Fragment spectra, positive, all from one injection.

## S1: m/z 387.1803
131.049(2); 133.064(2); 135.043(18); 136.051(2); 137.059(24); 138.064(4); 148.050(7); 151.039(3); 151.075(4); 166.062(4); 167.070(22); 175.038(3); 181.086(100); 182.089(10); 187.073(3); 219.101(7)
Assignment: Likely formula C22H26O6 ([M+H]+, ion C22H27O6+). (p = 0.77). Elutes at 4.9 min.
Peak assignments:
  137.059 C8H9O2+
  151.075 C9H11O2+
  167.070 C9H11O3+
  181.086 C10H13O3+
  219.101 C13H15O3+

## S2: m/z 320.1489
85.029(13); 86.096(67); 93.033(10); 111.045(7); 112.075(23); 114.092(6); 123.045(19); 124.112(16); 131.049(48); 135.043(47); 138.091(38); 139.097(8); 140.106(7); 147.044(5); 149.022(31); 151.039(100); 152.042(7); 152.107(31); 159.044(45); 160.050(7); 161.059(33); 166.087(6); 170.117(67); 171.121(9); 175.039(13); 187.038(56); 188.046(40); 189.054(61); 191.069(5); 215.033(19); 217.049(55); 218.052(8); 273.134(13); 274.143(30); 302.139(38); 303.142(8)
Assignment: [M+H]+ of C17H21NO5; best candidate, uncertain: O=C(C=CC(O)C(O)c1ccc2c(c1)OCO2)N1CCCCC1. Class: Benzodioxoles. (p = 0.56). Elutes at 4.3 min.
Peak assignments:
  85.029 C4H5O2+
  86.096 C5H12N+
  93.033 C6H5O+
  111.045 C6H7O2+
  112.075 C6H10NO+
  123.045 C7H7O2+
  124.112 C8H14N+
  131.049 C9H7O+
  138.091 C8H12NO+
  147.044 C9H7O2+
  149.022 C8H5O3+
  151.039 C8H7O3+
  152.107 C9H14NO+
  159.044 C10H7O2+
  161.059 C10H9O2+
  170.117 C9H16NO2+
  175.039 C10H7O3+
  187.038 C11H7O3+
  188.046 C11H8O3+•
  189.054 C11H9O3+
  217.049 C12H9O4+
  274.143 C16H20NO3+ (loss of CH2O2)
  302.139 C17H20NO4+ (loss of H2O)
Structure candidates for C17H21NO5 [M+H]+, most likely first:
  0.56 O=C(C=CC(O)C(O)c1ccc2c(c1)OCO2)N1CCCCC1
  0.08 O=C(C(O)C(O)C=Cc1ccc2c(c1)OCO2)N1CCCCC1
  0.36 other

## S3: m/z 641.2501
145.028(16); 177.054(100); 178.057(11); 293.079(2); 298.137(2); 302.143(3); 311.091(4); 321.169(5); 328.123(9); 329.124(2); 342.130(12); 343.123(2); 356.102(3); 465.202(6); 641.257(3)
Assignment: Likely formula C36H36N2O9 ([M+H]+, ion C36H37N2O9+). This scan alone may not settle the call. (p = 0.79). Elutes at 4.8 min.
Peak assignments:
  145.028 C9H5O2+
  177.054 C10H9O3+
  311.091 C18H15O5+
  321.169 C18H25O5+
  342.130 C16H22O8+•
  465.202 C26H29N2O6+
Structure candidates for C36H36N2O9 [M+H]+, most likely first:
  0.11 COc1cc(C2Oc3c(OC)cc(C=CC(=O)NCCc4ccc(O)cc4)cc3C2C(=O)NCC(O)c2ccc(O)cc2)ccc1O (in silico)
  0.89 other

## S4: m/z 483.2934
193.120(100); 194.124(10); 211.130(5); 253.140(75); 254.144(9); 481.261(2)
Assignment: Ion formula probably C24H44NaO8+. (p = 0.75). Elutes at 3.7 min.
Peak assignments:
  193.120 C10H18NaO2+
  211.130 C10H20NaO3+
  253.140 C12H22NaO4+

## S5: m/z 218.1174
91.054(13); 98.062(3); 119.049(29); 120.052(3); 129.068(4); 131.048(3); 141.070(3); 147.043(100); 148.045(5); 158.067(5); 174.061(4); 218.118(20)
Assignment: Ion formula probably C13H16NO2+. The call may need more than this one scan. Some main peaks are unassigned, so the spectrum may be mixed. Elutes at 4.4 min.

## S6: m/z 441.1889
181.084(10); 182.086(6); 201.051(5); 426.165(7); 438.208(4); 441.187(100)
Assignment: Ion formula probably C23H30NaO7+. Elutes at 5.3 min.

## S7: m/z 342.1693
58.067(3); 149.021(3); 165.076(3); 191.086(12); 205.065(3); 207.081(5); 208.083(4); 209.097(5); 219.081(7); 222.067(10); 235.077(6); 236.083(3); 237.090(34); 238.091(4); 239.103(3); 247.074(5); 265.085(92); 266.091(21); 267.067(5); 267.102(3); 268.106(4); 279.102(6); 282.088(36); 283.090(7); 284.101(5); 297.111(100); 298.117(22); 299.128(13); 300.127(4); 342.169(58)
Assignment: Ion formula C20H24NO4+; adduct and structure open. Class: Aporphines. (p = 1.00). Elutes at 3.3 min.
Peak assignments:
  237.090 C16H13O2+
  247.074 C17H11O2+ (loss of C3H13NO2)
  265.085 C17H13O3+ (loss of C3H11NO)
  279.102 C18H15O3+ (loss of C2H9NO)
  282.088 C17H14O4+•
  297.111 C18H17O4+ (loss of C2H7N)
  299.128 C18H19O4+ (loss of C2H5N)
  342.169 C20H24NO4+ precursor
Structure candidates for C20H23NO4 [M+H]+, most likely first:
  0.30 Magnoflorine, COc1cc2c3c(c1[O-])-c1c(ccc(OC)c1O)CC3[N+](C)(C)CC2
  0.70 other

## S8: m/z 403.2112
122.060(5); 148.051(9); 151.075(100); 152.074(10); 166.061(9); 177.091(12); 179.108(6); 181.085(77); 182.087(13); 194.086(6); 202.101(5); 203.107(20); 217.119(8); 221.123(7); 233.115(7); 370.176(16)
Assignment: Likely formula C23H30O6 ([M+H]+, ion C23H31O6+). (p = 0.88). Elutes at 5.0 min.
Peak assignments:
  151.075 C9H11O2+
  177.091 C11H13O2+
  181.085 C10H13O3+
  203.107 C13H15O2+
  370.176 C22H26O5+•
Structure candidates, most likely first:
  0.21 COc1ccc(CC2COCC2Cc2cc(OC)c(OC)c(OC)c2)cc1OC as [M+H]+ (in silico)
  0.04 COc1ccc(CC(CO)C(CO)Cc2cc(OC)c(OC)c(OC)c2)cc1OC as [M+H-H2O]+
  0.75 other

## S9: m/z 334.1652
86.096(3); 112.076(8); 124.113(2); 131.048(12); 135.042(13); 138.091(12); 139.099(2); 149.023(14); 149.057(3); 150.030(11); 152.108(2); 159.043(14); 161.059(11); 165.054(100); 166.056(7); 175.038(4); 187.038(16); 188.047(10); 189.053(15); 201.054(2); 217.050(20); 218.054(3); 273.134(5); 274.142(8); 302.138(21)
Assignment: [M+H]+ of C18H23NO5; best candidate, uncertain: COC(c1ccc2c(c1)OCO2)C(O)C=CC(=O)N1CCCCC1. Class: Benzodioxoles. (p = 0.56). Elutes at 4.9 min.
Peak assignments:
  112.076 C6H10NO+
  131.048 C9H7O+
  138.091 C8H12NO+
  149.023 C8H5O3+
  150.030 C8H6O3+•
  159.043 C10H7O2+
  161.059 C10H9O2+
  165.054 C9H9O3+
  187.038 C11H7O3+
  188.047 C11H8O3+•
  217.050 C12H9O4+
  274.142 C16H20NO3+ (loss of C2H4O2)
  302.138 C17H20NO4+ (loss of CH4O)
Structure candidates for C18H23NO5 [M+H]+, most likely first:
  0.56 COC(c1ccc2c(c1)OCO2)C(O)C=CC(=O)N1CCCCC1
  0.44 other

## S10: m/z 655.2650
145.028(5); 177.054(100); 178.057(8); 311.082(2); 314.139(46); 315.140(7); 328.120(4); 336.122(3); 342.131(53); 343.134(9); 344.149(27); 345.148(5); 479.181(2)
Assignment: Ion formula probably C37H39N2O9+. (p = 0.61). Elutes at 4.5 min.
Peak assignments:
  145.028 C9H5O2+
  177.054 C10H9O3+
  314.139 C18H20NO4+
  342.131 C19H20NO5+
  344.149 C19H22NO5+
  345.148 C23H21O3+

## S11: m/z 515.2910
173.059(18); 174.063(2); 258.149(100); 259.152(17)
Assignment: Likely formula C16H19NO2 ([2M+H]+, ion C32H39N2O4+). This ion alone may not settle the call. (p = 0.71). Elutes at 5.2 min.
Peak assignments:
  173.059 C11H9O2+
  258.149 C16H20NO2+

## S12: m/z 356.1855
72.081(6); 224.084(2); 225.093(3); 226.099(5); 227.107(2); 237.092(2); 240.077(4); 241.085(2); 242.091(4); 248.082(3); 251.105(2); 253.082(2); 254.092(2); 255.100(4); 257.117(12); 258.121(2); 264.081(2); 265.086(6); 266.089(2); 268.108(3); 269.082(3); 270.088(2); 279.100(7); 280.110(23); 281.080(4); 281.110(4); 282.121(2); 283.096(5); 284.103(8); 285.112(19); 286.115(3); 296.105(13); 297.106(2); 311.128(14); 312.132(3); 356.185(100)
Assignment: Ion formula C21H26NO4+; adduct and structure open. (p = 1.00). Elutes at 3.3 min.
Peak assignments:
  72.081 C4H10N+
  240.077 C15H12O3+•
  241.085 C15H13O3+
  251.105 C17H15O2+
  255.100 C16H15O3+
  257.117 C16H17O3+ (loss of C5H9NO)
  268.108 C17H16O3+•
  279.100 C18H15O3+ (loss of C3H11NO)
  283.096 C17H15O4+ (loss of C4H11N)
  284.103 C17H16O4+•
  285.112 C17H17O4+ (loss of C4H9N)
  311.128 C19H19O4+ (loss of C2H7N)
  356.185 C21H26NO4+ precursor

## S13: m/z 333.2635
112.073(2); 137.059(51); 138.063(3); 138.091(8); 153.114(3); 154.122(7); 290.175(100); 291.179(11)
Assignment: Ion formula C18H37O5+; adduct and structure open. This scan alone may not settle the call. Some main peaks are unassigned, so the spectrum may be mixed. Elutes at 5.2 min.

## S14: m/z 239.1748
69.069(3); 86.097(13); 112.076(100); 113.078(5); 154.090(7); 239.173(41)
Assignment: Low-mass fragments fit 112.076 C6H10NO+. Candidate ion formulas, none certain: C13H23N2O2+ (score 0.12, explains 49%). Elutes at 4.1 min.

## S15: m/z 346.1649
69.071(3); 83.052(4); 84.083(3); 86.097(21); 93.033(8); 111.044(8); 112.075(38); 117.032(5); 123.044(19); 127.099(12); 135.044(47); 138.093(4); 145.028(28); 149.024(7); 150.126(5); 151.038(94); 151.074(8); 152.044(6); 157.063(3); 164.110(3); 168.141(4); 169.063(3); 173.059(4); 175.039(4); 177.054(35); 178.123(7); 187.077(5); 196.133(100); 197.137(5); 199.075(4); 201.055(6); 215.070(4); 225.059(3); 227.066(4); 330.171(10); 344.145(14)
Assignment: Likely formula C19H23NO5 ([M+H]+, ion C19H24NO5+). (p = 0.87). Elutes at 4.7 min.
Peak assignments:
  86.097 C5H12N+
  93.033 C6H5O+
  111.044 C6H7O2+
  112.075 C6H10NO+
  117.032 C8H5O+
  123.044 C7H7O2+
  145.028 C9H5O2+
  151.038 C8H7O3+
  151.074 C9H11O2+
  175.039 C10H7O3+
  177.054 C10H9O3+
  178.123 C11H16NO+
  196.133 C11H18NO2+
  199.075 C13H11O2+
  215.070 C13H11O3+
Structure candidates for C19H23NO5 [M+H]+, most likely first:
  0.17 O=C(C=CC=CC(O)C(O)c1ccc2c(c1)OCO2)N1CCCCC1 (in silico)
  0.83 other

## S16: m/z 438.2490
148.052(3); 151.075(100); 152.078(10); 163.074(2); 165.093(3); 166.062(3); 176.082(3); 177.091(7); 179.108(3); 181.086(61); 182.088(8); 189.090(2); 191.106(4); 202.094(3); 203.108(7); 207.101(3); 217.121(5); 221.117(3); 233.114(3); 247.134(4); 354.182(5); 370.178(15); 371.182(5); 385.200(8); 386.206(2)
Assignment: [M+NH4]+ of C23H32O7; best candidate, uncertain: COc1ccc(CC(CO)C(CO)Cc2cc(OC)c(OC)c(OC)c2)cc1OC. (p = 0.67). Elutes at 5.0 min.
Peak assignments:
  151.075 C9H11O2+
  177.091 C11H13O2+
  181.086 C10H13O3+
  191.106 C12H15O2+
  217.121 C14H17O2+
  385.200 C23H29O5+ (loss of 2 H2O + NH3)
Structure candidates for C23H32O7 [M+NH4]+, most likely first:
  0.67 COc1ccc(CC(CO)C(CO)Cc2cc(OC)c(OC)c(OC)c2)cc1OC
  0.33 other

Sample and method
Source given for the study: food metagenome
Instrument: maXis
Sample metadata: method: C18 reverse phase UHPLC, ESI positive, Bruker maXis impact HD; setting: solid material, frozen; extract: ethanol-water (19:1); food category: food_source_plant; material: Black_pepper_dried
Data set: GFOP - Food - Beverage - Data set 1
Tags: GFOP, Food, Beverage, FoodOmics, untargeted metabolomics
